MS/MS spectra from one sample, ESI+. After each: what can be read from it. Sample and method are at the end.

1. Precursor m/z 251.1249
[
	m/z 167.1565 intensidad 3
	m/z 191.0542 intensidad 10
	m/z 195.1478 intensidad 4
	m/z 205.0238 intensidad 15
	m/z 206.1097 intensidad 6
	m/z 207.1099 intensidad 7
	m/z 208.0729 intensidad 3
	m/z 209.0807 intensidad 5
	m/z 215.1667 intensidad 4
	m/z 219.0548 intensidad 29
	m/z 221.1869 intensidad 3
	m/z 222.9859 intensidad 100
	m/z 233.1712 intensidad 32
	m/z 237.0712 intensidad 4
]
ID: Best ion formula, uncertain: C12H20NaO4+. This ion alone may not settle the call. Some main peaks are unassigned, so the spectrum may be mixed. Elutes at 8.8 min.

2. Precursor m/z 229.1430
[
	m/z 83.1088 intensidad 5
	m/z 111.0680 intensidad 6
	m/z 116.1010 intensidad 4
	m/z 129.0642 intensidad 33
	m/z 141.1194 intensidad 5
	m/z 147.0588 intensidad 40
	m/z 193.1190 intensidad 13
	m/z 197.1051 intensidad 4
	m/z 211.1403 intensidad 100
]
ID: Best ion formula, uncertain: C12H21O4+. This scan alone may not settle the call. Some main peaks are unassigned, so the spectrum may be mixed. Elutes at 8.8 min.

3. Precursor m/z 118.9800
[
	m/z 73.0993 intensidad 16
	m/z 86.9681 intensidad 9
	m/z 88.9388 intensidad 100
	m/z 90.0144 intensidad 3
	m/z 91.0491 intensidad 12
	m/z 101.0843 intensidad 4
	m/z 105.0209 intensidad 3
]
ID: Reads as inorganic or metal-containing ion. This scan alone may not settle the call. Confidence 0.78. Elutes at 8.8 min.

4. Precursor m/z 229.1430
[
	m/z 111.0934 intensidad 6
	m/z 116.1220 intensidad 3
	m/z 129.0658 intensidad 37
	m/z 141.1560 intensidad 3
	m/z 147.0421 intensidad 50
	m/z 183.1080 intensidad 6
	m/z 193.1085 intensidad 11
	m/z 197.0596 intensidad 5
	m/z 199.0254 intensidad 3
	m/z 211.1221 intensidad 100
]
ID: Best ion formula, uncertain: C12H21O4+. This scan alone may not settle the call. Some main peaks are unassigned, so the spectrum may be mixed. Elutes at 8.8 min.

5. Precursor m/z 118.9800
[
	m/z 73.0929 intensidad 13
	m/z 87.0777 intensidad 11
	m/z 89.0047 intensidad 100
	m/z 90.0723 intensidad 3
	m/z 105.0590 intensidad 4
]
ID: Reads as inorganic or metal-containing ion. This scan alone may not settle the call. Confidence 0.78. Elutes at 8.8 min.

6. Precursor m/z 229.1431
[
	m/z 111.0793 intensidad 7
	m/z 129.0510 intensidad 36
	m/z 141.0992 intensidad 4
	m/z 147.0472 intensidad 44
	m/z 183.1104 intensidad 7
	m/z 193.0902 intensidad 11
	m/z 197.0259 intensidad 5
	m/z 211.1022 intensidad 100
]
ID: Best ion formula, uncertain: C12H21O4+. This scan alone may not settle the call. Some main peaks are unassigned, so the spectrum may be mixed. Elutes at 8.8 min.

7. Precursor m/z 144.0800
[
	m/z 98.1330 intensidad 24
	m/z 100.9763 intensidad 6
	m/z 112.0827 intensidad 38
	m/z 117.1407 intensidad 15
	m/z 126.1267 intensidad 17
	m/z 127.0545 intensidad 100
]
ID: Losses from the precursor: NH3 to 127.0545. Best ion formula, uncertain: C10H10N+. Confidence 0.58. Elutes at 9.0 min.

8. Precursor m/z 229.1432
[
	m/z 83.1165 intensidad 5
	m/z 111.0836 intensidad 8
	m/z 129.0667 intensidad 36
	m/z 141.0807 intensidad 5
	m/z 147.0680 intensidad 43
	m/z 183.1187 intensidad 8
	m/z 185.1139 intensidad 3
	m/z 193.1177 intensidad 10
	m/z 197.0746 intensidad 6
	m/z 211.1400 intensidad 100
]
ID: The ion is C12H21O4+. This scan alone may not settle the call. Some main peaks are unassigned, so the spectrum may be mixed. Elutes at 9.1 min.

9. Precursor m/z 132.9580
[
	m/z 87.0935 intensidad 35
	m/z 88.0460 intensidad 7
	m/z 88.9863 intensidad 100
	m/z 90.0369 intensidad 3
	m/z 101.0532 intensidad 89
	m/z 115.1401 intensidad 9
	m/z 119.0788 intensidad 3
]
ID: Reads as inorganic or metal-containing ion. This scan alone may not settle the call. Confidence 0.59. Elutes at 9.1 min.

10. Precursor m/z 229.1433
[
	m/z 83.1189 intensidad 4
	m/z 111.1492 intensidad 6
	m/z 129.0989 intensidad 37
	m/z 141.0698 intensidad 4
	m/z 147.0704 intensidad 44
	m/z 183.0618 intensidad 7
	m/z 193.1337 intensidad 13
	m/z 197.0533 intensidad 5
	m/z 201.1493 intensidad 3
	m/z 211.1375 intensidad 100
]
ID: Best ion formula, uncertain: C12H21O4+. This scan alone may not settle the call. Some main peaks are unassigned, so the spectrum may be mixed. Elutes at 9.1 min.

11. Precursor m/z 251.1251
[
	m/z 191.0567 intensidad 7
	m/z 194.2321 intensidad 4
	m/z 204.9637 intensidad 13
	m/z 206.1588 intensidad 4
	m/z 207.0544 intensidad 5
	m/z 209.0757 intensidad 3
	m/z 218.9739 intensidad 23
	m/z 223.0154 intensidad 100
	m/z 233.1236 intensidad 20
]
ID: Best ion formula, uncertain: C12H20NaO4+. This ion alone may not settle the call. Some main peaks are unassigned, so the spectrum may be mixed. Elutes at 9.1 min.

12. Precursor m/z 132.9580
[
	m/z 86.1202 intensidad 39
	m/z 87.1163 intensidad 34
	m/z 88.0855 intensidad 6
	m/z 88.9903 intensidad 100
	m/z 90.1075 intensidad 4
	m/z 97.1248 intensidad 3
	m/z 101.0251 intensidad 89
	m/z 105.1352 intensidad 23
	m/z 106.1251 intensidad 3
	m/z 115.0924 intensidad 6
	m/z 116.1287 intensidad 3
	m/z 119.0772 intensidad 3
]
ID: Reads as inorganic or metal-containing ion. This scan alone may not settle the call. Confidence 0.62. Elutes at 9.1 min.

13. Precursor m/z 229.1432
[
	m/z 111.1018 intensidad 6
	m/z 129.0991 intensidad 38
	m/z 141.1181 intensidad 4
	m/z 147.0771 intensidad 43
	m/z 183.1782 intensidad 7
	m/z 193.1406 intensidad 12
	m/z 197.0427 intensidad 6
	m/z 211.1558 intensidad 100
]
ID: Best ion formula, uncertain: C12H21O4+. This scan alone may not settle the call. Some main peaks are unassigned, so the spectrum may be mixed. Elutes at 9.1 min.

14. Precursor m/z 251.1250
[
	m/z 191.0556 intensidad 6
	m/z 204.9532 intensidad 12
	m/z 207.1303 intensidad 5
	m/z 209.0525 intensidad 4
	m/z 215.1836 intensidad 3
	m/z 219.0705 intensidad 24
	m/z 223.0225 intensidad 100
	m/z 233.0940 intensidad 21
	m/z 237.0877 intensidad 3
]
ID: Best ion formula, uncertain: C12H20NaO4+. This ion alone may not settle the call. Some main peaks are unassigned, so the spectrum may be mixed. Elutes at 9.1 min.

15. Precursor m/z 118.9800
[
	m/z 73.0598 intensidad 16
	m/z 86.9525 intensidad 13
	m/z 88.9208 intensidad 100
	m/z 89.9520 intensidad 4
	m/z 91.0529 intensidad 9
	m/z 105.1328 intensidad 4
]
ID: Reads as inorganic or metal-containing ion. This scan alone may not settle the call. Confidence 0.78. Elutes at 9.1 min.

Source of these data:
Source: Homo sapiens
Mass spectrometer: LTQ Orbitrap Velos (Thermo Scientific)
Material: maternal plasma
Title: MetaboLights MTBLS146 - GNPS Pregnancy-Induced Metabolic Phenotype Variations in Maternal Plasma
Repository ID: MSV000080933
